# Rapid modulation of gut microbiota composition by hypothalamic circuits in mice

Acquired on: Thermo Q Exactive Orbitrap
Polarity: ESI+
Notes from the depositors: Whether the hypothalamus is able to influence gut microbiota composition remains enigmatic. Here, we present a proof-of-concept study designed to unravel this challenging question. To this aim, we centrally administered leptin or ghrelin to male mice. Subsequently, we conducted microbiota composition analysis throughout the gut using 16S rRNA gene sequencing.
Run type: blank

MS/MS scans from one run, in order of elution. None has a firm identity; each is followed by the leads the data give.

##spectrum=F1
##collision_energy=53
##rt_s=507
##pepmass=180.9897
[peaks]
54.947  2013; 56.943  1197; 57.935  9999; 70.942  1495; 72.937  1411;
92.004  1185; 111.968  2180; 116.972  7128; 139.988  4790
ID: Likely inorganic or metal-containing ion. Estimated probability 0.80.

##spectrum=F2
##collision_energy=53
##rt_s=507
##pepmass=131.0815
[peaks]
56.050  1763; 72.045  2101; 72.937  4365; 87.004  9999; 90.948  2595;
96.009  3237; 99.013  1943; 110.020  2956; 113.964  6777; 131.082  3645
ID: Composition C5H11N2O2+; not identified further. This ion alone may not settle the call. Some main peaks are unassigned, so the spectrum may be mixed. The spectrum may be mixed.

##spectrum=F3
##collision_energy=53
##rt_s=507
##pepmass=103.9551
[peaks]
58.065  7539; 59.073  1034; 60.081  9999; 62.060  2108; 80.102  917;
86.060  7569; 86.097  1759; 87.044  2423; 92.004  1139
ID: Not annotated. The spectrum may be mixed.

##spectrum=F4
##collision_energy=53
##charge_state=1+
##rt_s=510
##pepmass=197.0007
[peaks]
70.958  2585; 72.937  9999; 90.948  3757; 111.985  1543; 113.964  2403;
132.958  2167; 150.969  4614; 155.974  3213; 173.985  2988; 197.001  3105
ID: Likely inorganic or metal-containing ion. Estimated probability 0.80.

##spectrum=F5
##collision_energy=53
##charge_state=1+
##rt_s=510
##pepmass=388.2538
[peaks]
89.060  3672 = C4H9O2+; 89.881  881; 371.227  9999 = C16H35O9+ loss of NH3; 388.255  2881 = precursor
ID: Tentatively Octaethylene glycol, OCCOCCOCCOCCOCCOCCOCCOCCO (C16H34O9, [M+NH4]+). Estimated probability 0.65.
Chance of each structure for C16H34O9 [M+NH4]+: Octaethylene glycol, OCCOCCOCCOCCOCCOCCOCCOCCO, p=0.65; none of these, p=0.35

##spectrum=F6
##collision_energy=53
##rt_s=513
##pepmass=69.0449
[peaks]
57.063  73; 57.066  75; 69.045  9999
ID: Tentative composition C3H5N2+. Possibly formed in the source.

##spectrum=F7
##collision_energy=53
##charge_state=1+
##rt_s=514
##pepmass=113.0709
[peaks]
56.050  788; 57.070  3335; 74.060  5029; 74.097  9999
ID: Composition C5H9N2O+; not identified further. This ion alone may not settle the call. Some main peaks are unassigned, so the spectrum may be mixed.

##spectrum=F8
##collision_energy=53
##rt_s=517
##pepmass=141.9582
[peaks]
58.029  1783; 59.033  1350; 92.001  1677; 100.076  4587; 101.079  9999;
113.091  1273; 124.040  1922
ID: No annotation.

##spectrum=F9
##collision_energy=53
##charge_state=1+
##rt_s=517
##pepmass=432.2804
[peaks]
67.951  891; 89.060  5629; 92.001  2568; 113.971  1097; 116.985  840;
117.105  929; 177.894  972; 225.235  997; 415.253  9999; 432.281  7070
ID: Neutral losses: NH3 to 415.253.

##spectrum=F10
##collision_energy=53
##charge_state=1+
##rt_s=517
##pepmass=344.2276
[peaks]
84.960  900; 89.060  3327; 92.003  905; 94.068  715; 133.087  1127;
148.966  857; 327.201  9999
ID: Composition C14H34NO8+; not identified further.

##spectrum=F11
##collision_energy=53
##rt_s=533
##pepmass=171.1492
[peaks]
50.013  1243; 55.055  3066 = C4H7+; 57.070  1326 = C4H9+; 63.891  1466; 71.013  3361;
72.045  9999 = C3H6NO+ loss of C6H13N; 88.039  6093; 89.071  6601 = C3H9N2O+ loss of C6H10; 130.159  5776; 171.150  5253 = precursor
ID: Likely formula C9H18N2O ([M+H]+, ion C9H19N2O+). Estimated probability 0.88.
Chance of each structure for C9H18N2O [M+H]+: 3-Cyclohexyl-1,1-dimethylurea, CN(C)C(=O)NC1CCCCC1, p=0.25; none of these, p=0.75

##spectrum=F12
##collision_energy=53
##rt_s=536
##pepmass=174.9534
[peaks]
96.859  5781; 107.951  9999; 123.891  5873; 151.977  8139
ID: Likely inorganic or metal-containing ion. Estimated probability 0.65.

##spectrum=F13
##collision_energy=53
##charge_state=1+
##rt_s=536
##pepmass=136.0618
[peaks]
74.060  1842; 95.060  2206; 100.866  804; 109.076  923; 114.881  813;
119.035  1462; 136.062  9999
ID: Composition C5H6N5+; not identified further. This scan alone may not settle the call.

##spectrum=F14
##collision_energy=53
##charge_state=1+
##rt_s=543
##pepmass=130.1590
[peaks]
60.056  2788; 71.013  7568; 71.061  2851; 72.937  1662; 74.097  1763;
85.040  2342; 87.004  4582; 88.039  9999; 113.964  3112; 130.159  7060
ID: Composition C8H20N+; not identified further. Some main peaks are unassigned, so the spectrum may be mixed. The spectrum may be mixed.

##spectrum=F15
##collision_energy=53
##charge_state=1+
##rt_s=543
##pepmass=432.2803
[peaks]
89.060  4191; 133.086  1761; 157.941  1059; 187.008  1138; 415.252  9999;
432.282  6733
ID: Tentative composition C18H42NO10+. This spectrum alone may not be enough to confirm it.
